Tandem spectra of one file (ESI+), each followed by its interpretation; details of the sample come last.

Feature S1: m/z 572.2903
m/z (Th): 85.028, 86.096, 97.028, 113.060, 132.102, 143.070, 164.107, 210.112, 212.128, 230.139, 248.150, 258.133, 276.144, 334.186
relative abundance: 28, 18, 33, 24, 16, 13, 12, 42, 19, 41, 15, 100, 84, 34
C24H46NO14+; most likely C24H45NO14 as [M+H]+. No structure assigned. RT = 41 s.
Fragment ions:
  334.186: C15H28NO7+
  276.144: C12H22NO6+
  258.133: C12H20NO5+
  248.150: C11H22NO5+
  230.139: C11H20NO4+
  212.128: C11H18NO3+
  210.112: C11H16NO3+
  164.107: C10H14NO+
  143.070: C7H11O3+
  132.102: C6H14NO2+
  113.060: C6H9O2+
  97.028: C5H5O2+
  86.096: C5H12N+
  85.028: C4H5O2+

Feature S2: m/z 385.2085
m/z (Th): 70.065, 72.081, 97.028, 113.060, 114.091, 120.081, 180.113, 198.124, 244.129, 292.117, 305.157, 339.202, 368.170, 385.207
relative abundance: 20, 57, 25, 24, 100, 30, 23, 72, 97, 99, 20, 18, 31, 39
Neutral losses: CH2O2 to 339.202. By mass alone: 120.081 C8H10N+, 114.091 C6H12NO+, 113.060 C6H9O2+, 97.028 C5H5O2+, 72.081 C4H10N+, 70.065 C4H8N+. Possible markers: 120.081 (phenylalanine immonium), 70.065 (proline immonium). Ranked ion formulas (unconfirmed): C17H29N4O6+ (score 0.29, explains 96%). RT = 42 s

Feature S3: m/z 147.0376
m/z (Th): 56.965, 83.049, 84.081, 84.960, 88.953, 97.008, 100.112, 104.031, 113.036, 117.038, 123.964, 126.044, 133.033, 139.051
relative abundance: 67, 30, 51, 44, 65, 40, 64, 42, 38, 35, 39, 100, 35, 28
Unassigned. RT = 44 s

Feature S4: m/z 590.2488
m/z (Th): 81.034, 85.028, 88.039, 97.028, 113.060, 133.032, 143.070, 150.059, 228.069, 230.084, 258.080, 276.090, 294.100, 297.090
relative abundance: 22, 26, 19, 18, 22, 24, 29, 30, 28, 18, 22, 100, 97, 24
By mass alone: 143.070 C7H11O3+, 113.060 C6H9O2+, 97.028 C5H5O2+, 88.039 C3H6NO2+, 85.028 C4H5O2+, 81.034 C5H5O+. RT = 54 s

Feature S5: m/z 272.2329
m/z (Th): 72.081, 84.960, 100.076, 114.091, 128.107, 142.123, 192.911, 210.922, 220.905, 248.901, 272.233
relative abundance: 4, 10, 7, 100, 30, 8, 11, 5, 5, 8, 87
C14H30N3O2+; most likely C14H29N3O2 as [M+H]+. No structure assigned. RT = 57 s.
Fragment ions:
  272.233: C14H30N3O2+ (precursor)
  142.123: C8H16NO+ (loss of C6H14N2O)
  128.107: C7H14NO+ (loss of C7H16N2O)
  114.091: C6H12NO+ (loss of C8H18N2O)
  100.076: C5H10NO+ (loss of C9H20N2O)
  72.081: C4H10N+

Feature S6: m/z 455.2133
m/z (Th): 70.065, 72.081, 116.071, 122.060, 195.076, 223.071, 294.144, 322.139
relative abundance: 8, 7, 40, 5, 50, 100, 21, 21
Ranked ion formulas (unconfirmed): C20H31N4O8+ (score 0.52, explains 92%). The first would be C20H30N4O8 as [M+H]+. Under C20H31N4O8+: assigned ions: 322.139 C15H20N3O5+, 294.144 C14H20N3O4+, 223.071 C10H11N2O4+, 195.076 C9H11N2O3+, 122.060 C7H8NO+, 116.071 C5H10NO2+, 72.081 C4H10N+, 70.065 C4H8N+. RT = 58 s

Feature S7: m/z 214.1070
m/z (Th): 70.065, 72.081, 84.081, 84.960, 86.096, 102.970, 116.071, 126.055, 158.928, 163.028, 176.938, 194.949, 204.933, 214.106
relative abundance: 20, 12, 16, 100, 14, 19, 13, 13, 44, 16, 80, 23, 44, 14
The ion is C10H16NO4+. This ion alone may not settle the call. Some main peaks are unassigned, so the spectrum may be mixed. RT = 60 s

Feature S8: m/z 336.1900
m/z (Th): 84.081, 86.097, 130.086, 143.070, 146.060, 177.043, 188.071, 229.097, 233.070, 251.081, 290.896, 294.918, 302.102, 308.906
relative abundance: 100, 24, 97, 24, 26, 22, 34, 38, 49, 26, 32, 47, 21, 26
By mass alone: 143.070 C7H11O3+, 130.086 C6H12NO2+, 86.097 C5H12N+, 84.081 C5H10N+. Possible markers: 86.097 (leucine or isoleucine immonium), 84.081 (lysine or pipecolate immonium). RT = 61 s

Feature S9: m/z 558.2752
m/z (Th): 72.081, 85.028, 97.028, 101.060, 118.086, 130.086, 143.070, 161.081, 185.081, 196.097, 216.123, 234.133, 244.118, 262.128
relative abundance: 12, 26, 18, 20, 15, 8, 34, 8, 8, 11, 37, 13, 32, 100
C23H44NO14+; most likely C23H43NO14 as [M+H]+. No structure assigned. RT = 62 s.
Fragment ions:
  262.128: C11H20NO6+
  244.118: C11H18NO5+
  234.133: C10H20NO5+
  216.123: C10H18NO4+
  196.097: C10H14NO3+
  185.081: C9H13O4+
  161.081: C7H13O4+
  143.070: C7H11O3+
  130.086: C6H12NO2+
  118.086: C5H12NO2+
  101.060: C5H9O2+
  97.028: C5H5O2+
  85.028: C4H5O2+
  72.081: C4H10N+

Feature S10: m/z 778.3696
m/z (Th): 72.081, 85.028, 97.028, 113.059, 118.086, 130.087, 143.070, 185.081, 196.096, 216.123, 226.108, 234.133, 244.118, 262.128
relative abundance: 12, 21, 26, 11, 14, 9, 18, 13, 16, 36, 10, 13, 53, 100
By mass alone: 143.070 C7H11O3+, 130.087 C6H12NO2+, 118.086 C5H12NO2+, 97.028 C5H5O2+, 85.028 C4H5O2+, 72.081 C4H10N+. RT = 62 s

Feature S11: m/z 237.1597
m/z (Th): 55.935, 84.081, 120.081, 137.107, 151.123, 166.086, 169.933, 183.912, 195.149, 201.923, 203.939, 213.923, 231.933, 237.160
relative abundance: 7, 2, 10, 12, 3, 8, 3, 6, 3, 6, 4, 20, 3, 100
Ion formula probably C13H21N2O2+. This scan alone may not settle the call. RT = 67 s

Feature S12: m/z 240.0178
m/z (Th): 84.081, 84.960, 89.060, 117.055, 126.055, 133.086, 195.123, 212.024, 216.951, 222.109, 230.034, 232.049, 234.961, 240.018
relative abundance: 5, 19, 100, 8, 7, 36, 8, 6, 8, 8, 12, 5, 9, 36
By mass alone: 117.055 C5H9O3+, 89.060 C4H9O2+, 84.081 C5H10N+. Possible markers: 89.060 (polyethylene glycol unit). RT = 67 s

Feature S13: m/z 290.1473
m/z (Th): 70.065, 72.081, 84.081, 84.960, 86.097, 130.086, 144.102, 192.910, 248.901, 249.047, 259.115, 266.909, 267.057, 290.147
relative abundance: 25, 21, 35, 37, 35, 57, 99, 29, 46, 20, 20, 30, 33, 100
C13H21N3NaO3+; most likely C13H21N3O3 as [M+Na]+. No structure assigned. This ion alone may not settle the call. RT = 68 s.
Fragment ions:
  290.147: C13H21N3NaO3+ (precursor)
  144.102: C7H14NO2+ (loss of C6H7N2NaO)
  130.086: C6H12NO2+ (loss of C7H9N2NaO)
  86.097: C5H12N+
  84.081: C5H10N+
  72.081: C4H10N+
  70.065: C4H8N+

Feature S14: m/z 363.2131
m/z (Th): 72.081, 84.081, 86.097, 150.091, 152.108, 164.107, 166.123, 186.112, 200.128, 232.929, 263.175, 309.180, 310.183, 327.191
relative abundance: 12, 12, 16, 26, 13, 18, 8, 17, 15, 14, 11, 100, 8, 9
C16H31N2O7+; most likely C16H30N2O7 as [M+H]+. No structure assigned. RT = 71 s.
Fragment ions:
  327.191: C16H27N2O5+ (loss of 2 H2O)
  309.180: C16H25N2O4+ (loss of 3 H2O)
  263.175: C15H23N2O2+ (loss of CH8O5)
  200.128: C10H18NO3+ (loss of C6H13NO4)
  186.112: C9H16NO3+ (loss of C7H15NO4)
  166.123: C10H16NO+ (loss of C6H15NO6)
  164.107: C10H14NO+ (loss of C6H17NO6)
  152.108: C9H14NO+
  150.091: C9H12NO+
  86.097: C5H12N+
  84.081: C5H10N+
  72.081: C4H10N+

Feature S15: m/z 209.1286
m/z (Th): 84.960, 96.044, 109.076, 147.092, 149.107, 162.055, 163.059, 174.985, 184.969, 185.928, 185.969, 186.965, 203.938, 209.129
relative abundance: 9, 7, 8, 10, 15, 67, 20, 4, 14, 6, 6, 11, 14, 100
Ion formula probably C11H17N2O2+. RT = 75 s

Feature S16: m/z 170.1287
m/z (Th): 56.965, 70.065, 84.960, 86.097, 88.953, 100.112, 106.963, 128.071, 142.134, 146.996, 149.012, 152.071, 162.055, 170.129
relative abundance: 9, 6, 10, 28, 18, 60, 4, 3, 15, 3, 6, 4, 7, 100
Ion formula probably C8H16N3O+. RT = 78 s.
Possible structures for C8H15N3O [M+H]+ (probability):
  2-amino-4-pentyl-1,4-dihydroimidazol-5-one, CCCCCC1N=C(N)NC1=O, p=0.17
  not listed, p=0.83
Fragment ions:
  170.129: C8H16N3O+ (precursor)
  142.134: C7H16N3+ (loss of CO)
  100.112: C6H14N+ (loss of C2H2N2O)
  86.097: C5H12N+ (loss of C3H4N2O)
  70.065: C4H8N+ (loss of C4H8N2O)

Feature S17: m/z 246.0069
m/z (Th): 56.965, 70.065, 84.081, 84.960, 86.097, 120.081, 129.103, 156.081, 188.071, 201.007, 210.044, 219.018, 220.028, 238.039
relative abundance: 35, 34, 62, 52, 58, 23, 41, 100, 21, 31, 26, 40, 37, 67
Unassigned. RT = 86 s

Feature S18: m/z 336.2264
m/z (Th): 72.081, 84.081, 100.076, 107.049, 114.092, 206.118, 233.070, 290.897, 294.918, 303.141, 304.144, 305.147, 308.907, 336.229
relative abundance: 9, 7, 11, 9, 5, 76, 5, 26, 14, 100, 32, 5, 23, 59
Ion formula probably C18H30N3O3+. This scan alone may not settle the call. RT = 97 s

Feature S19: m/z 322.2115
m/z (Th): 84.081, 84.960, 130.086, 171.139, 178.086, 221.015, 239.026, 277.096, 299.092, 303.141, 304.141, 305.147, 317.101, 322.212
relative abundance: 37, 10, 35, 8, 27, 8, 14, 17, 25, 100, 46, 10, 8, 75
By mass alone: 171.139 C10H19O2+, 130.086 C6H12NO2+, 84.081 C5H10N+. Possible markers: 84.081 (lysine or pipecolate immonium). RT = 101 s

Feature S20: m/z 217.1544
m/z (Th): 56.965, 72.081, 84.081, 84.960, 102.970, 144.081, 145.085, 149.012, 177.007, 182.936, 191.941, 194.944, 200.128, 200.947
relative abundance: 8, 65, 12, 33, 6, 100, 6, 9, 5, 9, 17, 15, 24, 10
The ion is C10H21N2O3+. This scan alone may not settle the call. RT = 105 s

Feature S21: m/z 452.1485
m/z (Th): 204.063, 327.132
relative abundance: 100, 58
Ranked ion formulas (unconfirmed): C20H26N3O7S+ (score 0.66, explains 82%). The first would be C20H25N3O7S as [M+H]+. RT = 106 s

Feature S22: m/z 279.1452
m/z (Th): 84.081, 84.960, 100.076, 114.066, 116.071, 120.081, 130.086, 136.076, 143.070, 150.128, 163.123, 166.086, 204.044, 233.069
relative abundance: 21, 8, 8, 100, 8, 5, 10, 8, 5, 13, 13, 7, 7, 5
By mass alone: 163.123 C10H15N2+, 150.128 C10H16N+, 136.076 C8H10NO+, 130.086 C6H12NO2+, 120.081 C8H10N+, 116.071 C5H10NO2+, 114.066 C4H8N3O+, 100.076 C5H10NO+, 84.081 C5H10N+. Possible markers: 84.081 (lysine or pipecolate immonium). Ranked ion formulas (unconfirmed): C13H19N4O3+ (score 0.37, explains 84%). RT = 107 s

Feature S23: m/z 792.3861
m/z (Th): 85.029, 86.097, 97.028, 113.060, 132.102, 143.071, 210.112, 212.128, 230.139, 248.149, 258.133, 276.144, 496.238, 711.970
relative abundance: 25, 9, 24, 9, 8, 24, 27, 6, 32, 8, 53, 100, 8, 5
By mass alone: 143.071 C7H11O3+, 132.102 C6H14NO2+, 113.060 C6H9O2+, 97.028 C5H5O2+, 86.097 C5H12N+, 85.029 C4H5O2+. RT = 110 s

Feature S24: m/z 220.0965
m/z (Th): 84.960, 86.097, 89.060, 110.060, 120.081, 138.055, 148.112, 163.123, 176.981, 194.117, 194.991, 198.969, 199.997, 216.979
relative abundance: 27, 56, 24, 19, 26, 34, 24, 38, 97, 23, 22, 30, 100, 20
Ion formula probably C12H14NO3+. Some main peaks are unassigned, so the spectrum may be mixed. RT = 113 s

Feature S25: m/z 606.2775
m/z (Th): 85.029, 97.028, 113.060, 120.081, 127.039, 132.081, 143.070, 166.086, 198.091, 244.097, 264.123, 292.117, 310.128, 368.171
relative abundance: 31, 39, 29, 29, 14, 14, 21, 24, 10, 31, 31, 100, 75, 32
By mass alone: 143.070 C7H11O3+, 132.081 C9H10N+, 120.081 C8H10N+, 113.060 C6H9O2+, 97.028 C5H5O2+, 85.029 C4H5O2+. Possible markers: 120.081 (phenylalanine immonium). Ranked ion formulas (unconfirmed): C27H44NO14+ (score 0.17, explains 95%); C31H41N3NaO8+ (score 0.09, explains 100%). RT = 118 s

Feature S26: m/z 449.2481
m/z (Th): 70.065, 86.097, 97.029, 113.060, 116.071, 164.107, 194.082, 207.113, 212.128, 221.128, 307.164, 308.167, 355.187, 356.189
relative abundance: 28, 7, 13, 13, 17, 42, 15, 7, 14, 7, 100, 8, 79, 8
By mass alone: 164.107 C10H14NO+, 116.071 C5H10NO2+, 113.060 C6H9O2+, 97.029 C5H5O2+, 86.097 C5H12N+, 70.065 C4H8N+. Possible markers: 70.065 (proline immonium). RT = 119 s

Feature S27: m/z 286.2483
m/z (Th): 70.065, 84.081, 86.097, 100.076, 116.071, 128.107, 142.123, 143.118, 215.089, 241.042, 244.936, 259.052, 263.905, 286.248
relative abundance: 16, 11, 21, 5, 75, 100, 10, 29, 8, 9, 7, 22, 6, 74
Ion formula probably C15H32N3O2+. This scan alone may not settle the call. RT = 119 s.
Fragment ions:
  286.248: C15H32N3O2+ (precursor)
  143.118: C7H15N2O+ (loss of C8H17NO)
  142.123: C8H16NO+ (loss of C7H16N2O)
  128.107: C7H14NO+ (loss of C8H18N2O)
  116.071: C5H10NO2+ (loss of C10H22N2)
  100.076: C5H10NO+ (loss of C10H22N2O)
  86.097: C5H12N+
  84.081: C5H10N+
  70.065: C4H8N+

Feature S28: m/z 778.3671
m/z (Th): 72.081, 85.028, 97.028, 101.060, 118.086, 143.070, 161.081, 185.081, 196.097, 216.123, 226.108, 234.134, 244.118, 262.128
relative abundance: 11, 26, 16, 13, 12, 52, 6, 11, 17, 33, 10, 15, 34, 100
By mass alone: 143.070 C7H11O3+, 118.086 C5H12NO2+, 101.060 C5H9O2+, 97.028 C5H5O2+, 85.028 C4H5O2+, 72.081 C4H10N+. RT = 121 s

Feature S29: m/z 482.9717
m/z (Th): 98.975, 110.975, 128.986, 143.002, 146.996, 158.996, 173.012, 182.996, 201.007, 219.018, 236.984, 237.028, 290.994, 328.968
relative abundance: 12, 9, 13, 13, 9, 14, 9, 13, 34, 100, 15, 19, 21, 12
Likely metal adduct ion. RT = 131 s

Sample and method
Organism: Homo sapiens
MS platform: Q Exactive
Study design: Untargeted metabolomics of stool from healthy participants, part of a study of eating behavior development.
Run details: clinical group: healthy; method: C18 RP-UHPLC, Q Exactive, positive mode; material: stool; extract: ethanol-water (9:1)
Data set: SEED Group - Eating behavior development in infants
Keywords: Metabolomics
